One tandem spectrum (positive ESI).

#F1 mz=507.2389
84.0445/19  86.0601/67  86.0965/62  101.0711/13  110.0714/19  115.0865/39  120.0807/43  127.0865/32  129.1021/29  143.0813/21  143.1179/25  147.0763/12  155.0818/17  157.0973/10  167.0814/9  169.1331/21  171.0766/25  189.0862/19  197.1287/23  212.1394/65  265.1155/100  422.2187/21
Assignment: Best ion formula, uncertain: C22H36N4NaO8+. This ion alone may not settle the call. Eluted at 1.9 min.
Peak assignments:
  84.0445: C4H6NO+
  86.0601: C4H8NO+
  86.0965: C5H12N+
  101.0711: C4H9N2O+
  110.0714: C5H8N3+
  115.0865: C5H11N2O+
  120.0807: C8H10N+
  127.0865: C6H11N2O+
  129.1021: C6H13N2O+
  143.0813: C6H11N2O2+
  143.1179: C7H15N2O+
  147.0763: C5H11N2O3+
  155.0818: C7H11N2O2+
  157.0973: C7H13N2O2+
  167.0814: C8H11N2O2+
  169.1331: C9H17N2O+
  171.0766: C7H11N2O3+
  189.0862: C7H13N2O4+
  197.1287: C10H17N2O2+
  212.1394: C10H18N3O2+
  265.1155: C11H18N2NaO4+

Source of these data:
Organism or sample type: Homo sapiens
MS platform: Q Exactive
Preparation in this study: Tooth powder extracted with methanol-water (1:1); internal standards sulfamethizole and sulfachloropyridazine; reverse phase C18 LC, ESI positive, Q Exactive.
Extract: methanol-water (1:1)
Material: tooth powder
Method: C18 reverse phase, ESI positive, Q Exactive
Clinical group: no disease reported
Study: phase2 1000 teeth
